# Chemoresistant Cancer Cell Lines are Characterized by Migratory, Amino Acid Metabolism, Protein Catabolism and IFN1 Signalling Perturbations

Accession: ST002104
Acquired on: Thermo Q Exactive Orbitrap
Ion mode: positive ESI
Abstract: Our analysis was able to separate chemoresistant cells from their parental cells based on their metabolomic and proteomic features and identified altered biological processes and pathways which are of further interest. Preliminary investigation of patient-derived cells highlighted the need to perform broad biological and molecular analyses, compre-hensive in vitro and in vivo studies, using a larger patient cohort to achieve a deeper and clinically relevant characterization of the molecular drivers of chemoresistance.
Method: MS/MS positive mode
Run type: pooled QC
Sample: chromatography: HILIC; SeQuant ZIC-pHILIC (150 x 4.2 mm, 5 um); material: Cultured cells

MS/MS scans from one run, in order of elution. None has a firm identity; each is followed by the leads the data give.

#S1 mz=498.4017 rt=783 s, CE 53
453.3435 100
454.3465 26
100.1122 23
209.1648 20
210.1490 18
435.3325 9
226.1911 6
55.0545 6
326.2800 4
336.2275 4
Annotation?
Mass differences fit C2H7N to 453.3435. Fragments with one fitting formula: 100.1122 C6H14N+, 55.0545 C4H7+. No confident formula. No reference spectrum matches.

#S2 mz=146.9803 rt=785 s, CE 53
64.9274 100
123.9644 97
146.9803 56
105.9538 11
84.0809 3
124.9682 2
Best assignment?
Likely inorganic or metal-containing ion. Estimated probability 0.80.

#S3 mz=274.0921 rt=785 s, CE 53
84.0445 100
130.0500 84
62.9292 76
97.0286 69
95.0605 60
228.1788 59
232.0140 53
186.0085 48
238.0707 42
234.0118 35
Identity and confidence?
Best ion formula, uncertain: C11H16NO7+. Some main peaks are unassigned, so the spectrum may be mixed. The spectrum may be mixed.

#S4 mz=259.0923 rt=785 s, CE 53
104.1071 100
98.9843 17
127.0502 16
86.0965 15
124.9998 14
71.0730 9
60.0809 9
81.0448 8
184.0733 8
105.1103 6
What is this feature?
Best ion formula, uncertain: C10H15N2O6+. This spectrum alone may not be enough to confirm it. The spectrum may be mixed.

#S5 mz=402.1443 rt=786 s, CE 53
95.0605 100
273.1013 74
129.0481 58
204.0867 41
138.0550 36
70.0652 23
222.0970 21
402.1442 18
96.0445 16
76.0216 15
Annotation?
Mass differences fit C5H7NO3 to 273.1013. Tentative formulas, best first: C15H24N5O6S+ (100% of fragment height). Top candidate: [M+H]+ of C15H23N5O6S. If C15H24N5O6S+: assigned ions: 273.1013 C10H17N4O3S+, 222.0970 C8H16NO6+, 204.0867 C8H14NO5+, 138.0550 C7H8NO2+, 129.0481 C5H9N2S+, 96.0445 C5H6NO+, 95.0605 C5H7N2+, 76.0216 C2H6NS+, 70.0652 C4H8N+. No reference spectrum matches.

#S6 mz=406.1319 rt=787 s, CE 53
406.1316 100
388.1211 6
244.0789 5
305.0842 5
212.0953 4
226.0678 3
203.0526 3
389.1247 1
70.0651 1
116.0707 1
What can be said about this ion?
Tentatively Gal.beta.1-4GlcNAc, CC(=O)NC1C(O)OC(CO)C(OC2OC(CO)C(O)C(O)C2O)C1O or a related isomer (C14H25NO11, [M+Na]+). Class: Organooxygen compounds. Estimated probability 0.61.
Peaks:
- 70.0651: C4H8N+
- 116.0707: C5H10NO2+
- 203.0526: C6H12NaO6+
- 226.0678: C8H13NNaO5+ (C6H12O6 lost)
- 244.0789: C8H15NNaO6+ (C6H10O5 lost)
- 305.0842: C10H18NaO9+ (C4H7NO2 lost)
- 388.1211: C14H23NNaO10+ (H2O lost)
- 406.1316: precursor
Ranked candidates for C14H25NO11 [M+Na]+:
- Gal.beta.1-4GlcNAc, CC(=O)NC1C(O)OC(CO)C(OC2OC(CO)C(O)C(O)C2O)C1O, p=0.26
- beta-Galp-(1->6)-GlcNAcp, CC(=O)NC1C(O)OC(COC2OC(CO)C(O)C(O)C2O)C(O)C1O, p=0.18
- beta-Galf-(1->4)-GlcpNAc, CC(=O)NC1C(O)OC(CO)C(OC2OC(C(O)CO)C(O)C2O)C1O, p=0.08
- CC(=O)NC1C(O)OC(COC2OC(C(O)CO)C(O)C2O)C(O)C1O, p=0.06
- Glycan Lacto-N-biose, CC(=O)NC1C(O)OC(CO)C(O)C1OC1OC(CO)C(O)C(O)C1O, p=0.06
- other, p=0.36

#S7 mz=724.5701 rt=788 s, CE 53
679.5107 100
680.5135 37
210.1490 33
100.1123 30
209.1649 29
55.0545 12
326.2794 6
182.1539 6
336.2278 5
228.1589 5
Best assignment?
Fragments with one fitting formula: 100.1123 C6H14N+, 55.0545 C4H7+. No confident formula. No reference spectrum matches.

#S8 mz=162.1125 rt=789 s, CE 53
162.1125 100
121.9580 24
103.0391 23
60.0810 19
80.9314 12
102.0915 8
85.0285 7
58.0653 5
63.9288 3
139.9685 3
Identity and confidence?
Ion formula C7H16NO3+; adduct and structure open. Estimated probability 1.00.
Peaks:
- 58.0653: C3H8N+ (C4H8O3 lost)
- 60.0810: C3H10N+ (C4H6O3 lost)
- 85.0285: C4H5O2+ (C3H11NO lost)
- 102.0915: C5H12NO+ (C2H4O2 lost)
- 103.0391: C4H7O3+ (C3H9N lost)
- 162.1125: precursor

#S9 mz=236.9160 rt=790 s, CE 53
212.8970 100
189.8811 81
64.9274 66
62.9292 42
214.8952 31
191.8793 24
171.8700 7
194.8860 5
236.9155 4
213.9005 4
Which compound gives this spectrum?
Likely inorganic or metal-containing ion. Estimated probability 0.80.

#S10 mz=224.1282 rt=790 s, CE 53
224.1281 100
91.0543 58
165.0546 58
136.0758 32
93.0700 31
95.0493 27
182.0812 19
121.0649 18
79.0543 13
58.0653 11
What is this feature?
Best ion formula, uncertain: C12H18NO3+. This spectrum alone may not be enough to confirm it. Estimated probability 0.84.
Peaks:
- 58.0653: C3H8N+ (C9H10O3 lost)
- 79.0543: C6H7+ (C6H11NO3 lost)
- 91.0543: C7H7+ (C5H11NO3 lost)
- 93.0700: C7H9+ (C5H9NO3 lost)
- 95.0493: C6H7O+ (C6H11NO2 lost)
- 121.0649: C8H9O+ (C4H9NO2 lost)
- 136.0758: C8H10NO+ (C4H8O2 lost)
- 165.0546: C9H9O3+ (C3H9N lost)
- 182.0812: C9H12NO3+ (C3H6 lost)
- 224.1281: precursor
Ranked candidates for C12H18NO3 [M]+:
- tyrosine betaine, C[N+](C)(C)C(Cc1ccc(O)cc1)C(=O)O, p=0.07
- C[N+](C)(C)CC(OC(=O)O)c1ccccc1 (in silico), p=0.03
- other, p=0.90

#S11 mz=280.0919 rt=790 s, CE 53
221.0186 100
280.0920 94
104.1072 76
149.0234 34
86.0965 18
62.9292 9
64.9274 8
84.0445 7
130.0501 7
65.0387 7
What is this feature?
Likely Glycero-3-phosphocholine, C[N+](C)(C)CCOP(=O)([O-])OCC(O)CO (C8H20NO6P, [M+Na]+). Class: Glycerophospholipids. Estimated probability 0.86.
Peaks:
- 65.0387: C5H5+
- 84.0445: C4H6NO+ (C4H14NaO5P lost)
- 86.0965: C5H12N+ (C3H8NaO6P lost)
- 104.1072: C5H14NO+ choline
- 130.0501: C5H8NO3+ (C3H12NaO3P lost)
- 221.0186: C5H11NaO6P+ (*CCOP(=O)([O-])OCC(O)CO)
- 280.0920: precursor
Ranked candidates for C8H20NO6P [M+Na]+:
- Glycero-3-phosphocholine, C[N+](C)(C)CCOP(=O)([O-])OCC(O)CO, p=0.86
- beta-glycerylphosphocholine, C[N+](C)(C)CCOP(=O)([O-])OC(CO)CO, p=0.04
- other, p=0.10

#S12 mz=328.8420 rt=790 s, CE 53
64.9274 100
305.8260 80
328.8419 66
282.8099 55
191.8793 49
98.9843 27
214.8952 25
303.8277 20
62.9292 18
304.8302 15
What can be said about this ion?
Likely inorganic or metal-containing ion. Estimated probability 0.80.

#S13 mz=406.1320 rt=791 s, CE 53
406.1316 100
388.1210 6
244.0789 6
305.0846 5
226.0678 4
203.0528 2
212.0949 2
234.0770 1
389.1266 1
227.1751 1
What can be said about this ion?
Tentatively Gal.beta.1-4GlcNAc, CC(=O)NC1C(O)OC(CO)C(OC2OC(CO)C(O)C(O)C2O)C1O or a related isomer (C14H25NO11, [M+Na]+). Class: Organooxygen compounds. Estimated probability 0.60.
Peaks:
- 203.0528: C6H12NaO6+
- 234.0770: C12H12NO4+ (C2H13NaO7 lost)
- 244.0789: C8H15NNaO6+ (C6H10O5 lost)
- 305.0846: C10H18NaO9+ (C4H7NO2 lost)
- 388.1210: C14H23NNaO10+ (H2O lost)
- 406.1316: precursor
Ranked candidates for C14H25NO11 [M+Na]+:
- Gal.beta.1-4GlcNAc, CC(=O)NC1C(O)OC(CO)C(OC2OC(CO)C(O)C(O)C2O)C1O, p=0.25
- beta-Galp-(1->6)-GlcNAcp, CC(=O)NC1C(O)OC(COC2OC(CO)C(O)C(O)C2O)C(O)C1O, p=0.18
- beta-Galf-(1->4)-GlcpNAc, CC(=O)NC1C(O)OC(CO)C(OC2OC(C(O)CO)C(O)C2O)C1O, p=0.08
- CC(=O)NC1C(O)OC(COC2OC(C(O)CO)C(O)C2O)C(O)C1O, p=0.06
- Glycan Lacto-N-biose, CC(=O)NC1C(O)OC(CO)C(O)C1OC1OC(CO)C(O)C(O)C1O, p=0.06
- other, p=0.37

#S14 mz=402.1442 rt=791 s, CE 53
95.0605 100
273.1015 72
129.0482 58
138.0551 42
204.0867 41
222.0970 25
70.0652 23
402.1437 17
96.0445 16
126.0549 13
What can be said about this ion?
Likely formula C15H23N5O6S ([M+H]+, ion C15H24N5O6S+). Class: Carboxylic acids and derivatives. A better scan would help confirm this. Estimated probability 0.88.
Peaks:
- 70.0652: C4H8N+
- 95.0605: C5H7N2+
- 96.0445: C5H6NO+
- 126.0549: C6H8NO2+
- 129.0482: C5H9N2S+
- 138.0551: C7H8NO2+
- 204.0867: C8H14NO5+ (C7H10N4OS lost)
- 222.0970: C8H16NO6+ (C7H8N4S lost)
- 273.1015: C10H17N4O3S+ (C5H7NO3 lost)
- 402.1437: precursor

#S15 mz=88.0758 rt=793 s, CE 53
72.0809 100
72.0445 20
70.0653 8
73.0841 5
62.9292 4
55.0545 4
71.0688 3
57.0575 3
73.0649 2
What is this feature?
Ion formula C4H10NO+; adduct and structure open.

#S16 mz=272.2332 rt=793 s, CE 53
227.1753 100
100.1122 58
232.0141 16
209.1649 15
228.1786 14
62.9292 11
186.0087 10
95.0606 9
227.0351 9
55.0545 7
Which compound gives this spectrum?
Mass differences fit C2H7N to 227.1753. Fragments with one fitting formula: 100.1122 C6H14N+, 55.0545 C4H7+. Tentative formulas, best first: C14H30N3O2+ (57% of fragment height). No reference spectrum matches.

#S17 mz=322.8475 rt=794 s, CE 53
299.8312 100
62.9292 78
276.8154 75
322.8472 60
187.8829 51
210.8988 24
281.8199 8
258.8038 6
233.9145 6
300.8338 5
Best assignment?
Likely inorganic or metal-containing ion. Estimated probability 0.80.

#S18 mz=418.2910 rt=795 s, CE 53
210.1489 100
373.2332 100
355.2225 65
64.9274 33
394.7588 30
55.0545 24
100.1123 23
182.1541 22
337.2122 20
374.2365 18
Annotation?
Mass differences fit C2H7N to 373.2332. Fragments with one fitting formula: 100.1123 C6H14N+, 55.0545 C4H7+. Tentative formulas, best first: C20H40N3O6+ (62% of fragment height). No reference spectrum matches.

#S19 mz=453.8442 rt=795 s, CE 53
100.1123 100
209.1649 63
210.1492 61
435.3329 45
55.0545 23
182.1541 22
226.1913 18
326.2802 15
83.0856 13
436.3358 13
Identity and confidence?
Fragments with one fitting formula: 100.1123 C6H14N+, 83.0856 C6H11+, 55.0545 C4H7+. No confident formula. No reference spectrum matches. The spectrum may be mixed.

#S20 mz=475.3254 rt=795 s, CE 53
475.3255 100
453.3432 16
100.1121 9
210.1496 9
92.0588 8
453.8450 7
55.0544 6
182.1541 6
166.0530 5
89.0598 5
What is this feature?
Fragments with one fitting formula: 100.1121 C6H14N+, 89.0598 C4H9O2+, 55.0544 C4H7+. Often a marker: 89.0598 (polyethylene glycol unit); isomers are possible. No confident formula. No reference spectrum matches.

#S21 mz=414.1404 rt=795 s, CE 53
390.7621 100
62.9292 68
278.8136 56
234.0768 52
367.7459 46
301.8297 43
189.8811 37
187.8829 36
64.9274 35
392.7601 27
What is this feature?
Mass differences fit C6H12O6 to 234.0768. No confident formula. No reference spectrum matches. The spectrum may be mixed.

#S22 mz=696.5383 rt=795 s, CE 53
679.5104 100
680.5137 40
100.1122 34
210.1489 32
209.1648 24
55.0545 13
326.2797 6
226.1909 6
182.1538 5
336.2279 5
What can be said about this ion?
Tentatively O=C1CCCCC(=O)NCCCCCCNC(=O)CCCCC(=O)NCCCCCCNC(=O)CCCCC(=O)NCCCCCCN1 or a related isomer (C36H66N6O6, [M+NH4]+). Estimated probability 0.51.
Peaks:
- 55.0545: C4H7+
- 100.1122: C6H14N+
- 182.1538: C11H20NO+
- 209.1648: C12H21N2O+
- 210.1489: C12H20NO2+
- 226.1909: C12H24N3O+
- 326.2797: C18H36N3O2+
- 336.2279: C18H30N3O3+
- 679.5104: C36H67N6O6+ (NH3 lost)
Ranked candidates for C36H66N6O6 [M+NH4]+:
- O=C1CCCCC(=O)NCCCCCCNC(=O)CCCCC(=O)NCCCCCCNC(=O)CCCCC(=O)NCCCCCCN1, p=0.36
- other, p=0.64

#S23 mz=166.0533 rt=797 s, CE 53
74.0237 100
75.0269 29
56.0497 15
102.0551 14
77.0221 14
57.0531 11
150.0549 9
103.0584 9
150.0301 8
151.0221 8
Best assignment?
[M+H]+ of C5H11NO3S; best candidate, uncertain: Methionine sulfoxide, C[S+]([O-])CCC(N)C(=O)O. Class: Carboxylic acids and derivatives. Estimated probability 0.69.
Peaks:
- 56.0497: C3H6N+ (C2H6O3S lost)
- 74.0237: C2H4NO2+ (C3H8OS lost)
- 102.0551: C4H8NO2+ (CH4OS lost)
Ranked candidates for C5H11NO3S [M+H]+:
- Methionine sulfoxide, C[S+]([O-])CCC(N)C(=O)O, p=0.69
- other, p=0.31

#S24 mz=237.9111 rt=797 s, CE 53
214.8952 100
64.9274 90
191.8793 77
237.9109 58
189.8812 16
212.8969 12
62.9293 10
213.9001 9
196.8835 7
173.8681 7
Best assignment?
Likely inorganic or metal-containing ion. Estimated probability 0.80.

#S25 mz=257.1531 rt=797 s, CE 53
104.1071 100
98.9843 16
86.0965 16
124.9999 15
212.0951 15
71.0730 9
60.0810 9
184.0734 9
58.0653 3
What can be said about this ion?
Mass differences fit C2H7N to 212.0951. Fragments with one fitting formula: 104.1071 C5H14NO+, 86.0965 C5H12N+, 60.0810 C3H10N+. Often a marker: 104.1071 (choline); isomers are possible. No confident formula. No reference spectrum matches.

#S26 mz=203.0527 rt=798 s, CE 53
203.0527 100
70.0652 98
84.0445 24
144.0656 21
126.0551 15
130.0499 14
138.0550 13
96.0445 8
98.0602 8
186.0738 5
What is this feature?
Fragments with one fitting formula: 138.0550 C7H8NO2+, 130.0499 C5H8NO3+, 126.0551 C6H8NO2+, 98.0602 C5H8NO+, 96.0445 C5H6NO+, 84.0445 C4H6NO+. Often a marker: 84.0445 (glutamate or glutamine fragment); isomers are possible. No confident formula. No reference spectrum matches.

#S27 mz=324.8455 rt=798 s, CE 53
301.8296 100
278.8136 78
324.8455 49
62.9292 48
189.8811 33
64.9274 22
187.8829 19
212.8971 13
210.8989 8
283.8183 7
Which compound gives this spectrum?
Likely inorganic or metal-containing ion. Estimated probability 0.80.

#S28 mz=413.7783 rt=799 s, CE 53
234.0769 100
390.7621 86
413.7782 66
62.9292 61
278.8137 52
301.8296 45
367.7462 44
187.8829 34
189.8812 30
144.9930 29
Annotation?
Likely inorganic or metal-containing ion. Estimated probability 0.80.

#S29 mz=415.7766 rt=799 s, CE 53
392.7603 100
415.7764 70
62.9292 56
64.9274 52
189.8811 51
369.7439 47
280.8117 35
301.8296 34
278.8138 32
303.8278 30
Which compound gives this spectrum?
Likely inorganic or metal-containing ion. Estimated probability 0.80.

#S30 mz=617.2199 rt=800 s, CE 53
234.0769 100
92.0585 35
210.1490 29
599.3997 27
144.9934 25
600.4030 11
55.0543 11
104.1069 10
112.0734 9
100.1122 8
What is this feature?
Fragments with one fitting formula: 104.1069 C5H14NO+, 100.1122 C6H14N+, 55.0543 C4H7+. No confident formula. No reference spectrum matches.

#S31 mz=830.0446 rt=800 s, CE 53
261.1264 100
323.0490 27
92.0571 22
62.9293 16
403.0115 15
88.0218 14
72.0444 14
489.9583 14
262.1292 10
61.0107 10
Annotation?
Fragments with one fitting formula: 72.0444 C3H6NO+. No confident formula. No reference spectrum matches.

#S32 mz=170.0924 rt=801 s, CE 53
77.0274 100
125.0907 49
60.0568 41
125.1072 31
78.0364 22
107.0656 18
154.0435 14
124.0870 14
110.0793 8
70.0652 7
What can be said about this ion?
Ion formula C7H12N3O2+; adduct and structure open. A better scan would help confirm this.

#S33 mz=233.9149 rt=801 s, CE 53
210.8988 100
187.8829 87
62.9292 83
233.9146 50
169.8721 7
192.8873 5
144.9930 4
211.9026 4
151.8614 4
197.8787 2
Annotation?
Likely inorganic or metal-containing ion. Estimated probability 0.80.

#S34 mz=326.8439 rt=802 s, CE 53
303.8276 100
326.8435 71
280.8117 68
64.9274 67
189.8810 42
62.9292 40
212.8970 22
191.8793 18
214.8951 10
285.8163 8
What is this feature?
Likely inorganic or metal-containing ion. Estimated probability 0.80.
